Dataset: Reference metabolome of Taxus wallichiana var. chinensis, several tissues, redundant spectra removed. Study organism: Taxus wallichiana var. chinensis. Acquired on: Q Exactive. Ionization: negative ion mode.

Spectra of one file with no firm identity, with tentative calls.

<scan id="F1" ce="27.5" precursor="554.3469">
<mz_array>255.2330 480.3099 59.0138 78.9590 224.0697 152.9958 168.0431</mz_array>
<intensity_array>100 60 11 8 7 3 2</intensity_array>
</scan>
Likely the lipid LPC 16:0 (C24H50NO7P, [M+CH3COO]-).
Fragment ions: m/z 59.0138 C2H3O2- | m/z 78.9590 O3P- | m/z 224.0697 C7H15NO5P- | m/z 255.2330 C16H31O2- | m/z 480.3099 C23H47NO7P-

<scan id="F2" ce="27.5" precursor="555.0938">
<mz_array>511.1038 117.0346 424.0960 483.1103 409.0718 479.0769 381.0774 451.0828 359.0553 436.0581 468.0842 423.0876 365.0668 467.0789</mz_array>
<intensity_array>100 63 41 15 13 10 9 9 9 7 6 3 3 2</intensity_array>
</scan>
Best ion formula, uncertain: C30H19O11-.
Fragment ions: m/z 117.0346 C8H5O- | m/z 381.0774 C24H13O5- | m/z 409.0718 C25H13O6- | m/z 424.0960 C26H16O6-• | m/z 451.0828 C27H15O7- | m/z 479.0769 C28H15O8- | m/z 483.1103 C28H19O8- | m/z 511.1038 C29H19O9-

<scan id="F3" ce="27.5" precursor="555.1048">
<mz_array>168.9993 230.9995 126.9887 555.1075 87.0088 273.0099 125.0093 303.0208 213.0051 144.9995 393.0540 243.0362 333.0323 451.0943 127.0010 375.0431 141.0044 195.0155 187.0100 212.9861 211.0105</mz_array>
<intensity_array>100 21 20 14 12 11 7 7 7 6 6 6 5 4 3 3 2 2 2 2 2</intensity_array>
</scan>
Neutral losses: C12H20O10 to 230.9995. Fragments with one fitting formula: 87.0088 C3H3O3-.

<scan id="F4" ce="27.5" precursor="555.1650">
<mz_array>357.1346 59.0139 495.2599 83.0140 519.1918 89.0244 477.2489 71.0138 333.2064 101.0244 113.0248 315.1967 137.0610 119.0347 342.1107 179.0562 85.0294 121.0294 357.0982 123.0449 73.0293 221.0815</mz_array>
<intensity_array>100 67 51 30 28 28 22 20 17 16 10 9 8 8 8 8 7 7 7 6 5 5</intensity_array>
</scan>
Best ion formula, uncertain: C26H32ClO11-.
Fragment ions: m/z 59.0139 C2H3O2- | m/z 71.0138 C3H3O2- | m/z 73.0293 C3H5O2- | m/z 83.0140 C4H3O2- | m/z 85.0294 C4H5O2- | m/z 89.0244 C3H5O3- | m/z 101.0244 C4H5O3- | m/z 113.0248 C5H5O3- | m/z 119.0347 C4H7O4- | m/z 121.0294 C7H5O2- | m/z 123.0449 C7H7O2- | m/z 137.0610 C8H9O2- | m/z 179.0562 C6H11O6- | m/z 221.0815 C12H13O4- | m/z 315.1967 C20H27O3- | m/z 357.0982 C19H17O7- | m/z 357.1346 C20H21O6-
Ranked candidates for C26H32O11 [M+Cl]-: CC12CC(c3ccoc3)OC(=O)C1CCC1(C)C2C2C=CC1(OC1OC(CO)C(O)C(O)C1O)C(=O)O2: 0.14 | none of these: 0.86

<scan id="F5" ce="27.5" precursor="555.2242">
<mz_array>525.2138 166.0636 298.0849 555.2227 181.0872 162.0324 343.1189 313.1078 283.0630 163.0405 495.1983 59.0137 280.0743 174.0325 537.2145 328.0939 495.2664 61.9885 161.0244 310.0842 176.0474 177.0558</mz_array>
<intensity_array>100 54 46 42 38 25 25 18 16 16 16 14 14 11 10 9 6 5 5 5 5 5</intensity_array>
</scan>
Best ion formula, uncertain: C30H35O10-.
Fragment ions: m/z 59.0137 C2H3O2- | m/z 161.0244 C9H5O3- | m/z 162.0324 C9H6O3-• | m/z 163.0405 C9H7O3- | m/z 166.0636 C9H10O3-• | m/z 174.0325 C10H6O3-• | m/z 177.0558 C10H9O3- | m/z 181.0872 C10H13O3- | m/z 280.0743 C17H12O4-• | m/z 298.0849 C17H14O5-• | m/z 313.1078 C18H17O5- | m/z 343.1189 C19H19O6- | m/z 525.2138 C29H33O9- | m/z 537.2145 C30H33O9- | m/z 555.2227 C30H35O10- (precursor)
Ranked candidates for C30H36O10 [M-H]-: COC1=CC2(C=CC1=O)C(CO)C(c1ccc(O)c(OC)c1)OC2C(CO)Oc1ccc(CCCO)cc1OC: 0.11 | none of these: 0.89

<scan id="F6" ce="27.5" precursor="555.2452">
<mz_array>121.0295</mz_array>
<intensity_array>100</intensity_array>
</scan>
Best ion formula, uncertain: C27H39O12-.
Fragment ions: m/z 121.0295 C7H5O2-

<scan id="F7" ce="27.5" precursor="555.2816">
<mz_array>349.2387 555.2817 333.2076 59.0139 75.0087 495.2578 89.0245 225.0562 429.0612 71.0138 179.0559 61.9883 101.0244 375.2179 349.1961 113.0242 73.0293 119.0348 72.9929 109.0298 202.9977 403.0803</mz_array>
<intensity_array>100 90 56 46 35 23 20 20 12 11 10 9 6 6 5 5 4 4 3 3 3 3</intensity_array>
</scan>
Fragments with one fitting formula: 101.0244 C4H5O3-, 89.0245 C3H5O3-, 75.0087 C2H3O3-, 71.0138 C3H3O2-, 59.0139 C2H3O2-. Possible markers: 89.0245 (lactate).

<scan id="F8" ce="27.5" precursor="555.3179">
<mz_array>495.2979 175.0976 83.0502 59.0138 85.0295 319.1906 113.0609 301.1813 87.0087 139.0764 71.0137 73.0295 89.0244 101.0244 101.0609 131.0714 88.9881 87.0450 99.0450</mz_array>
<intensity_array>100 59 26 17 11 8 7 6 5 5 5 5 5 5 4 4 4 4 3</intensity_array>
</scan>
Likely 20,26-dihydroxyecdysone, CC(O)(CO)CCC(O)C(C)(O)C1CCC2(O)C3=CC(=O)C4CC(O)C(O)CC4(C)C3CCC12C or a close isomer (C27H44O8, [M+CH3COO]-). Class: Steroids and steroid derivatives.
Fragment ions: m/z 59.0138 C2H3O2- | m/z 71.0137 C3H3O2- | m/z 73.0295 C3H5O2- | m/z 83.0502 C5H7O- | m/z 85.0295 C4H5O2- | m/z 87.0087 C3H3O3- | m/z 88.9881 C2HO4- | m/z 89.0244 C3H5O3- | m/z 101.0244 C4H5O3- | m/z 101.0609 C5H9O2- | m/z 113.0609 C6H9O2- | m/z 131.0714 C6H11O3- | m/z 139.0764 C8H11O2- | m/z 175.0976 C8H15O4- | m/z 301.1813 C19H25O3- | m/z 495.2979 C27H43O8-

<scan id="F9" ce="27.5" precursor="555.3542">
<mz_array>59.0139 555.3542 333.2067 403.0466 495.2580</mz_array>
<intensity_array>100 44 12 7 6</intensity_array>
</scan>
Best ion formula, uncertain: C30H51O9-.
Fragment ions: m/z 59.0139 C2H3O2- | m/z 333.2067 C20H29O4- | m/z 555.3542 C30H51O9- (precursor)

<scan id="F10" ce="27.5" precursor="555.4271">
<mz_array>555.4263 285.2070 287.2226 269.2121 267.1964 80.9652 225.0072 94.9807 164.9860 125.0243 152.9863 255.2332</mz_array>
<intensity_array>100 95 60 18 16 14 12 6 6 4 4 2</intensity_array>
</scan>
Likely formula C32H60O7 ([M-H]-, ion C32H59O7-).
Fragment ions: m/z 125.0243 C6H5O3- | m/z 267.1964 C16H27O3- | m/z 269.2121 C16H29O3- | m/z 285.2070 C16H29O4- | m/z 287.2226 C16H31O4- | m/z 555.4263 C32H59O7- (precursor)

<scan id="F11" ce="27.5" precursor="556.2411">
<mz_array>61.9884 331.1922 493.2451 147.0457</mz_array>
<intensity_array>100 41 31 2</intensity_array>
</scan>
Candidate ion formulas, none certain: C26H38NO12-, score 0.36.

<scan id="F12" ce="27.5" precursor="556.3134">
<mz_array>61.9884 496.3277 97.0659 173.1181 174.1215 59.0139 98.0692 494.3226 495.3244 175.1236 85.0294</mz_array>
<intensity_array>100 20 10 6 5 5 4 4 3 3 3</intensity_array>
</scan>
Candidate ion formulas, none certain: C28H46NO10-, score 0.84. If C28H46NO10-: main product ions: 173.1181 C9H17O3-, 97.0659 C6H9O-, 59.0139 C2H3O2-.

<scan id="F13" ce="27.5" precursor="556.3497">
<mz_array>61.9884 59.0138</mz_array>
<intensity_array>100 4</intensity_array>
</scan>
Candidate ion formulas, none certain: C29H50NO9-, score 0.66.

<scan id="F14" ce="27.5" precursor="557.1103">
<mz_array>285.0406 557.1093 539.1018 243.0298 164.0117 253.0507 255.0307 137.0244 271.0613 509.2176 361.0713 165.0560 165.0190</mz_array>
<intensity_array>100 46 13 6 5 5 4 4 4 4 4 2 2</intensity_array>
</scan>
Likely formula C30H22O11 ([M-H]-, ion C30H21O11-).
Fragment ions: m/z 243.0298 C13H7O5- | m/z 253.0507 C15H9O4- | m/z 285.0406 C15H9O6- | m/z 557.1093 C30H21O11- (precursor)
Ranked candidates for C30H22O11 [M-H]-: Deoxyrubroskyrin, CC1=CC(=O)c2c(O)c3c(c(O)c2C1=O)C1C(O)C(C3=O)C23C(=O)c4cc(C)cc(O)c4C(O)=C2C(=O)CC(O)C13: 0.18 | none of these: 0.82

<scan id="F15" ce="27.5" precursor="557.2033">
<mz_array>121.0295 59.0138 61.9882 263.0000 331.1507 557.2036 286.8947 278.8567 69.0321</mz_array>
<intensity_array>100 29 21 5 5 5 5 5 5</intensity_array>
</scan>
Best ion formula, uncertain: C29H33O11-.
Fragment ions: m/z 59.0138 C2H3O2- | m/z 121.0295 C7H5O2- | m/z 557.2036 C29H33O11- (precursor)

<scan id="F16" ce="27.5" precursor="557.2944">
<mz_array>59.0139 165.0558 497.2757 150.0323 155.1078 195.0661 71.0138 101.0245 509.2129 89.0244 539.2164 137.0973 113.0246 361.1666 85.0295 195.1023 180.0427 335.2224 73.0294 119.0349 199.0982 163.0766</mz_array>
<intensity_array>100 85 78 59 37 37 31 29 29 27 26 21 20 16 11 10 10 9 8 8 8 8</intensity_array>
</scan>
Fragments with one fitting formula: 155.1078 C9H15O2-, 137.0973 C9H13O-, 119.0349 C4H7O4-, 113.0246 C5H5O3-, 101.0245 C4H5O3-, 89.0244 C3H5O3-, 85.0295 C4H5O2-, 73.0294 C3H5O2-, 71.0138 C3H3O2-, 59.0139 C2H3O2-. Possible markers: 113.0246 (hexuronic acid or hexose fragment), 89.0244 (lactate).

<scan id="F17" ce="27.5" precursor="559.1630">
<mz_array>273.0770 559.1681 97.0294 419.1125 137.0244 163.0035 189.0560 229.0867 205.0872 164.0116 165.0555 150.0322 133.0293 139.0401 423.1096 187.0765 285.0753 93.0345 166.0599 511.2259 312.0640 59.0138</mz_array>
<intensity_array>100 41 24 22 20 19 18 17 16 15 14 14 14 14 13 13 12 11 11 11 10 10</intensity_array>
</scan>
Fragments with one fitting formula: 139.0401 C7H7O3-, 97.0294 C5H5O2-, 93.0345 C6H5O-, 59.0138 C2H3O2-. Candidate ion formulas, none certain: C32H23N4O6-, score 0.14.

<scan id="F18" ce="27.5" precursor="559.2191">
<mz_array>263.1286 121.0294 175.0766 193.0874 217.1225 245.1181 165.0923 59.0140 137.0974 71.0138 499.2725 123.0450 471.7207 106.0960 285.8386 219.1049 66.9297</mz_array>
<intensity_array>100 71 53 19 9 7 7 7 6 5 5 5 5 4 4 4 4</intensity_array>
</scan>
Best ion formula, uncertain: C29H35O11-.
Fragment ions: m/z 59.0140 C2H3O2- | m/z 71.0138 C3H3O2- | m/z 121.0294 C7H5O2- | m/z 123.0450 C7H7O2- | m/z 137.0974 C9H13O- | m/z 165.0923 C10H13O2- | m/z 175.0766 C11H11O2- | m/z 193.0874 C11H13O3- | m/z 245.1181 C15H17O3- | m/z 263.1286 C15H19O4-

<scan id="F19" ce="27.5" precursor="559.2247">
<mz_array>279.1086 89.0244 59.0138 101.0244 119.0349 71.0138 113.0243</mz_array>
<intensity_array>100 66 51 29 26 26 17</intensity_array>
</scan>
The ion at 279.1086 would be the monomer if this is a proton-bound dimer. Fragments with one fitting formula: 119.0349 C4H7O4-, 113.0243 C5H5O3-, 101.0244 C4H5O3-, 89.0244 C3H5O3-, 71.0138 C3H3O2-, 59.0138 C2H3O2-. Possible markers: 113.0243 (hexuronic acid or hexose fragment), 89.0244 (lactate).

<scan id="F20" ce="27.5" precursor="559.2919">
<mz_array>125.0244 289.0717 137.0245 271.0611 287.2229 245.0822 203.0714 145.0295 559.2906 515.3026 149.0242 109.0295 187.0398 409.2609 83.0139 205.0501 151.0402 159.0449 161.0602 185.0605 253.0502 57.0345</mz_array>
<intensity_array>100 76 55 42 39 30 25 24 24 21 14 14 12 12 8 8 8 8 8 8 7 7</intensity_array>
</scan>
Best ion formula, uncertain: C31H43O9-.
Fragment ions: m/z 57.0345 C3H5O- | m/z 83.0139 C4H3O2- | m/z 109.0295 C6H5O2- | m/z 125.0244 C6H5O3- | m/z 137.0245 C7H5O3- | m/z 145.0295 C9H5O2- | m/z 149.0242 C8H5O3- | m/z 151.0402 C8H7O3- | m/z 159.0449 C10H7O2- | m/z 161.0602 C10H9O2- | m/z 185.0605 C12H9O2- | m/z 187.0398 C11H7O3- | m/z 203.0714 C12H11O3- | m/z 205.0501 C11H9O4- | m/z 245.0822 C14H13O4- | m/z 253.0502 C15H9O4- | m/z 271.0611 C15H11O5- | m/z 287.2229 C16H31O4- | m/z 289.0717 C15H13O6- | m/z 409.2609 C23H37O6- | m/z 515.3026 C30H43O7- | m/z 559.2906 C31H43O9- (precursor)

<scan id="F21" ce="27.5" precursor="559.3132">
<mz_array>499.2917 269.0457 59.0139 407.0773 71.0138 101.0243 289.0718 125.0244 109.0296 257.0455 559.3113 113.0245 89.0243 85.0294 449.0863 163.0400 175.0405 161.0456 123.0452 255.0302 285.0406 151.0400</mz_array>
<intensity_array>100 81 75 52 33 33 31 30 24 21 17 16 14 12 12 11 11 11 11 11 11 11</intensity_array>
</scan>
Best ion formula, uncertain: C28H47O11-.
Fragment ions: m/z 59.0139 C2H3O2- | m/z 71.0138 C3H3O2- | m/z 85.0294 C4H5O2- | m/z 89.0243 C3H5O3- | m/z 101.0243 C4H5O3- | m/z 109.0296 C6H5O2- | m/z 113.0245 C5H5O3- | m/z 123.0452 C7H7O2- | m/z 125.0244 C6H5O3- | m/z 151.0400 C8H7O3- | m/z 161.0456 C6H9O5- | m/z 163.0400 C9H7O3- | m/z 175.0405 C10H7O3- | m/z 257.0455 C14H9O5- | m/z 269.0457 C15H9O5- | m/z 285.0406 C15H9O6- | m/z 289.0718 C15H13O6- | m/z 499.2917 C26H43O9- | m/z 559.3113 C28H47O11- (precursor)

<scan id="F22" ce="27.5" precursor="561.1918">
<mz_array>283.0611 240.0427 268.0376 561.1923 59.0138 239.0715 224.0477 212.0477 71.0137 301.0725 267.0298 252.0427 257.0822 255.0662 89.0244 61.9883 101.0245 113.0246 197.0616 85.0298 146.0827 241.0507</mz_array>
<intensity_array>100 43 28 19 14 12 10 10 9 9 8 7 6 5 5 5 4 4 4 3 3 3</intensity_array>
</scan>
Fragments with one fitting formula: 71.0137 C3H3O2-, 59.0138 C2H3O2-.
